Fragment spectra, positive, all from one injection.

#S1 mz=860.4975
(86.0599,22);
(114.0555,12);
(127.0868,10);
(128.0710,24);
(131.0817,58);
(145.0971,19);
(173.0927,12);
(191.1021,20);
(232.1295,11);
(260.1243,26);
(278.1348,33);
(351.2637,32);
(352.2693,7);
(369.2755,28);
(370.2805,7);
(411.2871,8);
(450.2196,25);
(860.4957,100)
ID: Best ion formula, uncertain: C39H70N7O14+. Class: Carboxylic acids and derivatives. RT 10.5 min.
Peak formulas, by exact mass: m/z 860.4957 C39H70N7O14+ precursor; m/z 351.2637 C20H35N2O3+; m/z 278.1348 C10H20N3O6+; m/z 260.1243 C10H18N3O5+; m/z 232.1295 C9H18N3O4+; m/z 191.1021 C7H15N2O4+; m/z 173.0927 C7H13N2O3+; m/z 145.0971 C6H13N2O2+; m/z 131.0817 C5H11N2O2+; m/z 128.0710 C6H10NO2+; m/z 127.0868 C6H11N2O+; m/z 114.0555 C5H8NO2+; m/z 86.0599 C4H8NO+

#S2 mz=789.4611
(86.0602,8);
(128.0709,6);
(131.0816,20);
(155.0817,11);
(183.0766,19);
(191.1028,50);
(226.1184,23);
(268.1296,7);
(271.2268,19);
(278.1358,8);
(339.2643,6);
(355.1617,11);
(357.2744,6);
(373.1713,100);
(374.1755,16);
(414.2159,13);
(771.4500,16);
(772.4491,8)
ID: Precursor loses H2O to 771.4500. By mass alone: 155.0817 C7H11N2O2+, 131.0816 C5H11N2O2+, 128.0709 C6H10NO2+, 86.0602 C4H8NO+. RT 10.5 min.

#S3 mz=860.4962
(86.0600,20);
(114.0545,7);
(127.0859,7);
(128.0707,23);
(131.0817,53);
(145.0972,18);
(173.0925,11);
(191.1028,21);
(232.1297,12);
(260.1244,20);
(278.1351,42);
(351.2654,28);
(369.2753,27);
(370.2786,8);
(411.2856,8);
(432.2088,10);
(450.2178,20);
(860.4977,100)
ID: Best ion formula, uncertain: C39H70N7O14+. Class: Carboxylic acids and derivatives. RT 10.5 min.
Peak formulas, by exact mass: m/z 860.4977 C39H70N7O14+ precursor; m/z 351.2654 C20H35N2O3+; m/z 191.1028 C7H15N2O4+; m/z 173.0925 C7H13N2O3+; m/z 145.0972 C6H13N2O2+; m/z 131.0817 C5H11N2O2+; m/z 128.0707 C6H10NO2+; m/z 127.0859 C6H11N2O+; m/z 114.0545 C5H8NO2+; m/z 86.0600 C4H8NO+

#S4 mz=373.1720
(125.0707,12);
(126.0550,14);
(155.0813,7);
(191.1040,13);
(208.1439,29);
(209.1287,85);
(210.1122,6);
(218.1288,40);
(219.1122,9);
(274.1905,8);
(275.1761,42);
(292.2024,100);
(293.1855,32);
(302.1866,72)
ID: By mass alone: 155.0813 C7H11N2O2+, 126.0550 C6H8NO2+. RT 10.5 min.

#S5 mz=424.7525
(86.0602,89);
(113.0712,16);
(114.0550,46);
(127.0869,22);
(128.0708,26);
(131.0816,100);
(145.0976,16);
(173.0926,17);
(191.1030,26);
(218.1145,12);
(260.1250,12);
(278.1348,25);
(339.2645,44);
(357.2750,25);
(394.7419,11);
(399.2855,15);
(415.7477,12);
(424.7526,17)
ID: Precursor loses CH2O to 394.7419. By mass alone: 145.0976 C6H13N2O2+, 131.0816 C5H11N2O2+, 128.0708 C6H10NO2+, 127.0869 C6H11N2O+, 114.0550 C5H8NO2+, 113.0712 C5H9N2O+, 86.0602 C4H8NO+. RT 10.5 min.

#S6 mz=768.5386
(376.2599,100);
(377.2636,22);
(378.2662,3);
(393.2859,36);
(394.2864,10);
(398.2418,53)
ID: [2M+NH4]+ of C21H33N3O3; best candidate, uncertain: CC(C)(C)C(=O)Nc1cc(NC(=O)C(C)(C)C)cc(NC(=O)C(C)(C)C)c1. Class: Benzene and substituted derivatives. This ion alone may not settle the call. RT 10.5 min.
Peak formulas, by exact mass: m/z 393.2859 C21H37N4O3+; m/z 376.2599 C21H34N3O3+

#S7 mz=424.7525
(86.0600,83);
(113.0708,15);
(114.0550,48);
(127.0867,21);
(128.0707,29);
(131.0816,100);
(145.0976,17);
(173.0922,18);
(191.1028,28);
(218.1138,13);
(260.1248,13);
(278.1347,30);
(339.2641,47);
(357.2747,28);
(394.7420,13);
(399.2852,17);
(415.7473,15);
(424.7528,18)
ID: Precursor loses CH2O to 394.7420. By mass alone: 173.0922 C7H13N2O3+, 145.0976 C6H13N2O2+, 131.0816 C5H11N2O2+, 128.0707 C6H10NO2+, 127.0867 C6H11N2O+, 114.0550 C5H8NO2+, 113.0708 C5H9N2O+, 86.0600 C4H8NO+. RT 10.5 min.

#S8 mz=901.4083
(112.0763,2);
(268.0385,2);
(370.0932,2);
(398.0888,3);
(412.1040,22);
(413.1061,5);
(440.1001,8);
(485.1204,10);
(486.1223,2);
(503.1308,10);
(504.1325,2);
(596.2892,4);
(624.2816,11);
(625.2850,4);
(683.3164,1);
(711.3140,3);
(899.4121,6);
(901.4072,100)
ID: By mass alone: 112.0763 C6H10NO+. RT 10.5 min.

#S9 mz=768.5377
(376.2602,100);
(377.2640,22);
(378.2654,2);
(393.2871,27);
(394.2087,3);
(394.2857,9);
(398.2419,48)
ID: [2M+NH4]+ of C21H33N3O3; best candidate, uncertain: CC(C)(C)C(=O)Nc1cc(NC(=O)C(C)(C)C)cc(NC(=O)C(C)(C)C)c1. This ion alone may not settle the call. RT 10.6 min.
Peak formulas, by exact mass: m/z 394.2857 C25H36N3O+; m/z 393.2871 C21H37N4O3+; m/z 376.2602 C21H34N3O3+

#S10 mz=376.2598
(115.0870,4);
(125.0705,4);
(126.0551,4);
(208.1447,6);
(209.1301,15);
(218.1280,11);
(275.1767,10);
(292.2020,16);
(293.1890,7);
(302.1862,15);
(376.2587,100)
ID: [M+H]+ of C21H33N3O3; best candidate, uncertain: CC(C)(C)C(=O)Nc1cc(NC(=O)C(C)(C)C)cc(NC(=O)C(C)(C)C)c1. Class: Benzene and substituted derivatives. RT 10.7 min.
Peak formulas, by exact mass: m/z 376.2587 C21H34N3O3+ precursor; m/z 302.1862 C17H24N3O2+; m/z 292.2020 C16H26N3O2+; m/z 275.1767 C16H23N2O2+; m/z 218.1280 C12H16N3O+; m/z 208.1447 C11H18N3O+; m/z 126.0551 C6H8NO2+; m/z 125.0705 C6H9N2O+; m/z 115.0870 C5H11N2O+
Chance of each structure for C21H33N3O3 [M+H]+: CC(C)(C)C(=O)Nc1cc(NC(=O)C(C)(C)C)cc(NC(=O)C(C)(C)C)c1 0.70; something else 0.30

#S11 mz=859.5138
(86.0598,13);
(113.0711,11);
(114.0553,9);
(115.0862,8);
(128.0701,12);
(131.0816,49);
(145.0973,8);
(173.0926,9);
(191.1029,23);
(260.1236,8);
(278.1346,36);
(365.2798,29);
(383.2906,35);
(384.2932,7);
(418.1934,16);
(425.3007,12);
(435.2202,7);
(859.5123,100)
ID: By mass alone: 145.0973 C6H13N2O2+, 131.0816 C5H11N2O2+, 115.0862 C5H11N2O+, 114.0553 C5H8NO2+, 113.0711 C5H9N2O+, 86.0598 C4H8NO+. RT 10.7 min.

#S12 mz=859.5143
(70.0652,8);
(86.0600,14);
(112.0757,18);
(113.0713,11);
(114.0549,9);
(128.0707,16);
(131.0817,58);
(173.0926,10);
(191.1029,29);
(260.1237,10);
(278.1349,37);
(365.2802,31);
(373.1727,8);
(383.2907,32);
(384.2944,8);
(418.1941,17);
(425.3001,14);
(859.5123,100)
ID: By mass alone: 131.0817 C5H11N2O2+, 128.0707 C6H10NO2+, 114.0549 C5H8NO2+, 113.0713 C5H9N2O+, 112.0757 C6H10NO+, 86.0600 C4H8NO+, 70.0652 C4H8N+. RT 10.7 min.

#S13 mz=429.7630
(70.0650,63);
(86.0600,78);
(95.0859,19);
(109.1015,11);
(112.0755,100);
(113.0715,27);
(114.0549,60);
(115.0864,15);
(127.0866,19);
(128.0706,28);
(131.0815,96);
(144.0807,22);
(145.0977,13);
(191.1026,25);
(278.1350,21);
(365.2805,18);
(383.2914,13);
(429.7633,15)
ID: By mass alone: 144.0807 C10H10N+, 131.0815 C5H11N2O2+, 128.0706 C6H10NO2+, 127.0866 C6H11N2O+, 115.0864 C5H11N2O+, 114.0549 C5H8NO2+, 113.0715 C5H9N2O+, 112.0755 C6H10NO+, 109.1015 C8H13+, 95.0859 C7H11+, 86.0600 C4H8NO+, 70.0650 C4H8N+. RT 10.7 min.

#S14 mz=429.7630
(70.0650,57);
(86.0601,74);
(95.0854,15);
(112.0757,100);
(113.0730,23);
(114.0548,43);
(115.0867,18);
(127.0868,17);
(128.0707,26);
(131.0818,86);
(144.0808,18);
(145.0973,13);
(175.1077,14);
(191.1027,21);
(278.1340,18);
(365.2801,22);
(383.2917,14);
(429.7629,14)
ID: By mass alone: 145.0973 C6H13N2O2+, 144.0808 C10H10N+, 131.0818 C5H11N2O2+, 128.0707 C6H10NO2+, 127.0868 C6H11N2O+, 115.0867 C5H11N2O+, 114.0548 C5H8NO2+, 112.0757 C6H10NO+, 95.0854 C7H11+, 86.0601 C4H8NO+, 70.0650 C4H8N+. RT 10.8 min.

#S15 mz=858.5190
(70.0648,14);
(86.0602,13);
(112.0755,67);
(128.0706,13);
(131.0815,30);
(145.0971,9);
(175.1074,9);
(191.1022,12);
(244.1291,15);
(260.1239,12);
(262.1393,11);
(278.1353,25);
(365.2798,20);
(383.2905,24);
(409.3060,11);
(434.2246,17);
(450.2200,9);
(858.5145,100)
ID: Best ion formula, uncertain: C40H72N7O13+. RT 10.8 min.
Peak formulas, by exact mass: m/z 858.5145 C40H72N7O13+ precursor; m/z 365.2798 C21H37N2O3+; m/z 262.1393 C10H20N3O5+; m/z 260.1239 C10H18N3O5+; m/z 244.1291 C10H18N3O4+; m/z 191.1022 C7H15N2O4+; m/z 175.1074 C7H15N2O3+; m/z 145.0971 C6H13N2O2+; m/z 131.0815 C5H11N2O2+; m/z 128.0706 C6H10NO2+; m/z 112.0755 C6H10NO+; m/z 86.0602 C4H8NO+; m/z 70.0648 C4H8N+

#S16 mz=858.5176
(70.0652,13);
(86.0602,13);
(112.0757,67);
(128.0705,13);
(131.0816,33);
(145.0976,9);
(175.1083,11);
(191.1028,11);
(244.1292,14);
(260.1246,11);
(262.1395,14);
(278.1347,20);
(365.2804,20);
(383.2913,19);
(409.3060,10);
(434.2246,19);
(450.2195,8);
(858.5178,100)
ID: Best ion formula, uncertain: C40H72N7O13+. RT 10.8 min.
Peak formulas, by exact mass: m/z 858.5178 C40H72N7O13+ precursor; m/z 365.2804 C21H37N2O3+; m/z 278.1347 C10H20N3O6+; m/z 262.1395 C10H20N3O5+; m/z 244.1292 C10H18N3O4+; m/z 191.1028 C7H15N2O4+; m/z 175.1083 C7H15N2O3+; m/z 145.0976 C6H13N2O2+; m/z 131.0816 C5H11N2O2+; m/z 128.0705 C6H10NO2+; m/z 112.0757 C6H10NO+; m/z 86.0602 C4H8NO+; m/z 70.0652 C4H8N+

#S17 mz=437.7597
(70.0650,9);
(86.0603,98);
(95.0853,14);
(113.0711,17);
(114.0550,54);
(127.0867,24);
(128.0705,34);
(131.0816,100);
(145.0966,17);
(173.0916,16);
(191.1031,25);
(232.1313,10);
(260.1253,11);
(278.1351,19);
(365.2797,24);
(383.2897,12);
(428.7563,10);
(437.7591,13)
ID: By mass alone: 173.0916 C7H13N2O3+, 145.0966 C6H13N2O2+, 131.0816 C5H11N2O2+, 128.0705 C6H10NO2+, 127.0867 C6H11N2O+, 114.0550 C5H8NO2+, 113.0711 C5H9N2O+, 95.0853 C7H11+, 86.0603 C4H8NO+, 70.0650 C4H8N+. RT 10.8 min.

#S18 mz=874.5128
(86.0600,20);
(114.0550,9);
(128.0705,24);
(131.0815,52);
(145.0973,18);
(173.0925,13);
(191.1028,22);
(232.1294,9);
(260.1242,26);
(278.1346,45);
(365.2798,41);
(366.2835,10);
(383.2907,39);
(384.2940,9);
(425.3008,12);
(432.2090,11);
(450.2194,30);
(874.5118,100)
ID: Best ion formula, uncertain: C40H72N7O14+. RT 10.8 min.
Peak formulas, by exact mass: m/z 874.5118 C40H72N7O14+ precursor; m/z 365.2798 C21H37N2O3+; m/z 278.1346 C10H20N3O6+; m/z 260.1242 C10H18N3O5+; m/z 232.1294 C9H18N3O4+; m/z 191.1028 C7H15N2O4+; m/z 173.0925 C7H13N2O3+; m/z 145.0973 C6H13N2O2+; m/z 131.0815 C5H11N2O2+; m/z 128.0705 C6H10NO2+; m/z 114.0550 C5H8NO2+; m/z 86.0600 C4H8NO+
Chance of each structure for C40H71N7O14 [M+H]+: CCCCCCC=CCCCCCC(O)CC(=O)NC(CCCN(O)C(C)=O)C(=O)NC(CCCN(O)C(C)=O)C(=O)NC(CO)C(=O)NC(CCCN(O)C(C)=O)C(=O)O (in silico) 0.12; something else 0.88

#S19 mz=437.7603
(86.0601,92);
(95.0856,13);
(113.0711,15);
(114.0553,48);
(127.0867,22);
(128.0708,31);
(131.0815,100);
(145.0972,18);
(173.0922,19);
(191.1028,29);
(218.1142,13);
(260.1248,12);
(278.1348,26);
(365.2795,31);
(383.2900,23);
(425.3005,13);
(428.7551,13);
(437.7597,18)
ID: By mass alone: 173.0922 C7H13N2O3+, 145.0972 C6H13N2O2+, 131.0815 C5H11N2O2+, 128.0708 C6H10NO2+, 127.0867 C6H11N2O+, 114.0553 C5H8NO2+, 113.0711 C5H9N2O+, 95.0856 C7H11+, 86.0601 C4H8NO+. RT 10.9 min.

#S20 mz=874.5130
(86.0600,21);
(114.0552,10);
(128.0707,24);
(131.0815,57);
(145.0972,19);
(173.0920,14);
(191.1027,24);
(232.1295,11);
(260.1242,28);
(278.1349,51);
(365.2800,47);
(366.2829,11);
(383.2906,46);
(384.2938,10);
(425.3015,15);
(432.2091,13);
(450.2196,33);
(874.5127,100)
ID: Best ion formula, uncertain: C40H72N7O14+. RT 10.9 min.
Peak formulas, by exact mass: m/z 874.5127 C40H72N7O14+ precursor; m/z 365.2800 C21H37N2O3+; m/z 260.1242 C10H18N3O5+; m/z 232.1295 C9H18N3O4+; m/z 191.1027 C7H15N2O4+; m/z 173.0920 C7H13N2O3+; m/z 145.0972 C6H13N2O2+; m/z 131.0815 C5H11N2O2+; m/z 128.0707 C6H10NO2+; m/z 114.0552 C5H8NO2+; m/z 86.0600 C4H8NO+
Chance of each structure for C40H71N7O14 [M+H]+: CCCCCCC=CCCCCCC(O)CC(=O)NC(CCCN(O)C(C)=O)C(=O)NC(CCCN(O)C(C)=O)C(=O)NC(CO)C(=O)NC(CCCN(O)C(C)=O)C(=O)O (in silico) 0.12; something else 0.88

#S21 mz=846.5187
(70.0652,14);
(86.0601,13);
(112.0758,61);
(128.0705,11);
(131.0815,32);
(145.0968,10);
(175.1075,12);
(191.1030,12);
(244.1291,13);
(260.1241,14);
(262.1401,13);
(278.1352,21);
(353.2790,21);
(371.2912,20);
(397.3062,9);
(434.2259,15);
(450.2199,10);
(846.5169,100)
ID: Best ion formula, uncertain: C39H72N7O13+. RT 10.9 min.
Peak formulas, by exact mass: m/z 846.5169 C39H72N7O13+ precursor; m/z 353.2790 C20H37N2O3+; m/z 260.1241 C10H18N3O5+; m/z 244.1291 C10H18N3O4+; m/z 175.1075 C7H15N2O3+; m/z 145.0968 C6H13N2O2+; m/z 131.0815 C5H11N2O2+; m/z 128.0705 C6H10NO2+; m/z 112.0758 C6H10NO+; m/z 86.0601 C4H8NO+; m/z 70.0652 C4H8N+

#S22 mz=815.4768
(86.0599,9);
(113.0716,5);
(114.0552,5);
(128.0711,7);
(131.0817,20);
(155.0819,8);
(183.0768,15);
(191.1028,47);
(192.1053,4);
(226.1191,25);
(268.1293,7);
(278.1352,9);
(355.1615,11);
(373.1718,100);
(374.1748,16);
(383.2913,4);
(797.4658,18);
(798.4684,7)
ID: Best ion formula, uncertain: C38H67N6O13+. This ion alone may not settle the call. RT 10.9 min.
Peak formulas, by exact mass: m/z 797.4658 C38H65N6O12+; m/z 278.1352 C10H20N3O6+; m/z 268.1293 C12H18N3O4+; m/z 226.1191 C10H16N3O3+; m/z 191.1028 C7H15N2O4+; m/z 183.0768 C8H11N2O3+; m/z 155.0819 C7H11N2O2+; m/z 131.0817 C5H11N2O2+; m/z 128.0711 C6H10NO2+; m/z 114.0552 C5H8NO2+; m/z 113.0716 C5H9N2O+; m/z 86.0599 C4H8NO+

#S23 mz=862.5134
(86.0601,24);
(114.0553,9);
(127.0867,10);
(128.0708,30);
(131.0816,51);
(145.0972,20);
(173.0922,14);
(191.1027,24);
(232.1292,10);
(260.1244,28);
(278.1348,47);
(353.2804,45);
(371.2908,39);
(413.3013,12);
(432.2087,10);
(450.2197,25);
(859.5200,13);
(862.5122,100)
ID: C39H72N7O14+; most likely C39H71N7O14 as [M+H]+. No structure assigned. RT 10.9 min.
Peak formulas, by exact mass: m/z 862.5122 C39H72N7O14+ precursor; m/z 353.2804 C20H37N2O3+; m/z 278.1348 C10H20N3O6+; m/z 232.1292 C9H18N3O4+; m/z 191.1027 C7H15N2O4+; m/z 173.0922 C7H13N2O3+; m/z 145.0972 C6H13N2O2+; m/z 131.0816 C5H11N2O2+; m/z 128.0708 C6H10NO2+; m/z 127.0867 C6H11N2O+; m/z 114.0553 C5H8NO2+; m/z 86.0601 C4H8NO+
Chance of each structure for C39H71N7O14 [M+H]+: CCCCCCCCCCCCC(O)CC(=O)NC(CCCN(O)C(C)=O)C(=O)NC(CCCN(O)C(C)=O)C(=O)NC(CO)C(=O)NC(CCCN(O)C(C)=O)C(=O)O (in silico) 0.15; something else 0.85

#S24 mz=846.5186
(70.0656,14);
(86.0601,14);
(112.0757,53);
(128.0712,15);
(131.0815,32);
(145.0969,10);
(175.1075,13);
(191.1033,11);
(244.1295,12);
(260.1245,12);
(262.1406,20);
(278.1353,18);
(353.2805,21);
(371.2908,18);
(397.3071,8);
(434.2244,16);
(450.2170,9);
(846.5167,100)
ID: Best ion formula, uncertain: C39H72N7O13+. RT 10.9 min.
Peak formulas, by exact mass: m/z 846.5167 C39H72N7O13+ precursor; m/z 353.2805 C20H37N2O3+; m/z 244.1295 C10H18N3O4+; m/z 175.1075 C7H15N2O3+; m/z 145.0969 C6H13N2O2+; m/z 131.0815 C5H11N2O2+; m/z 128.0712 C6H10NO2+; m/z 112.0757 C6H10NO+; m/z 86.0601 C4H8NO+; m/z 70.0656 C4H8N+

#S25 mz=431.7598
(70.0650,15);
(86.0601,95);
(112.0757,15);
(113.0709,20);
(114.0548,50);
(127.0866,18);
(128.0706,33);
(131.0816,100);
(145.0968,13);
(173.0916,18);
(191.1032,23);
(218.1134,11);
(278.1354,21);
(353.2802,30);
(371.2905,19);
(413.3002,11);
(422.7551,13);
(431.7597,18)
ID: By mass alone: 173.0916 C7H13N2O3+, 145.0968 C6H13N2O2+, 131.0816 C5H11N2O2+, 128.0706 C6H10NO2+, 127.0866 C6H11N2O+, 114.0548 C5H8NO2+, 113.0709 C5H9N2O+, 112.0757 C6H10NO+, 86.0601 C4H8NO+, 70.0650 C4H8N+. RT 10.9 min.

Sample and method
Organism: Vibrio coralliilyticus
MS platform: impact II
This injection: extract: dried (lyophilized) material; material: bacterial culture from coral isolate
Accession: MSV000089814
